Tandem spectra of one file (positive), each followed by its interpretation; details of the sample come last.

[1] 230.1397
230.1400 100 C12H16N5+ precursor
189.1127 3 C10H13N4+ loss of C2H3N
148.0868 19 C8H10N3+ loss of C4H6N2
124.0875 2 C6H10N3+
100.0032 2
99.0075 2
Call: Best ion formula, uncertain: C12H16N5+. Estimated probability 0.71. RT 6.0 min.

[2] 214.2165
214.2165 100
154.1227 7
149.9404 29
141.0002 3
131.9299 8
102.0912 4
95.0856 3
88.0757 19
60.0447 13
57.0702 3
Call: Ion C13H28NO+, likely [M+H]+ of C13H27NO; structure open. RT 6.2 min.

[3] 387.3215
369.3091 8 C21H41N2O3+ loss of H2O
351.2979 7
331.1293 21
175.0155 14
116.0705 4 C5H10NO2+
115.0866 100 C5H11N2O+
83.0492 3
70.0654 19 C4H8N+
Call: [M+H]+ of C21H42N2O4; a weak lead is 3-hydroxyhexadecanoyl ornithine, CCCCCCCCCCCCCC(O)CC(=O)NC(CCCN)C(=O)O or something close to it. Class: Carboxylic acids and derivatives. Estimated probability 0.55. RT 5.4 min.
Ranked candidates for C21H42N2O4 [M+H]+: 3-hydroxyhexadecanoyl ornithine, CCCCCCCCCCCCCC(O)CC(=O)NC(CCCN)C(=O)O (0.55); other (0.45)

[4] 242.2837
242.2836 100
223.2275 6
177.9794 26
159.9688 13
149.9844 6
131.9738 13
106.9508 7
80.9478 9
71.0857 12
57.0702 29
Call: Ion formula C16H36N+; adduct and structure open. A better scan would help confirm this. RT 6.2 min.

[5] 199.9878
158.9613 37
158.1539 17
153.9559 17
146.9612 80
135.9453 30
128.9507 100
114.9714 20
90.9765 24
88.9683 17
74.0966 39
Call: Reads as inorganic or metal-containing ion. Estimated probability 0.80. RT 6.0 min.

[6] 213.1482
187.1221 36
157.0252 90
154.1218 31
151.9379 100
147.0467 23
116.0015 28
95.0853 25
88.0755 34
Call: Best ion formula, uncertain: C12H21O3+. Another ion of the same compound would help confirm this. Some main peaks are unassigned, so the spectrum may be mixed. RT 5.5 min.

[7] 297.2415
297.2408 36 C18H33O3+ precursor
279.2313 78 C18H31O2+ loss of H2O
261.2214 24 C18H29O+ loss of 2 H2O
250.9379 56
232.9277 100
109.1010 42 C8H13+
95.0856 74 C7H11+
83.0856 23 C6H11+
81.0701 51 C6H9+
67.0545 26 C5H7+
Call: Ion formula C18H33O3+; adduct and structure open. Estimated probability 1.00. RT 5.5 min.

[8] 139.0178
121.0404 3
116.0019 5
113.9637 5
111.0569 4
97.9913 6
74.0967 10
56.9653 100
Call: Reads as inorganic or metal-containing ion. Estimated probability 0.80. RT 5.7 min.

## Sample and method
Mass spectrometer: Q Exactive
Study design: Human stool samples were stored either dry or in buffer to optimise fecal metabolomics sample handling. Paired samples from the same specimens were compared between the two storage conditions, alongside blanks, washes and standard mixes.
Sample: run type: blank; method: C18 RP UHPLC positive, Q Exactive
Title: Neurogerm Core buffer-stored samples.
Accession: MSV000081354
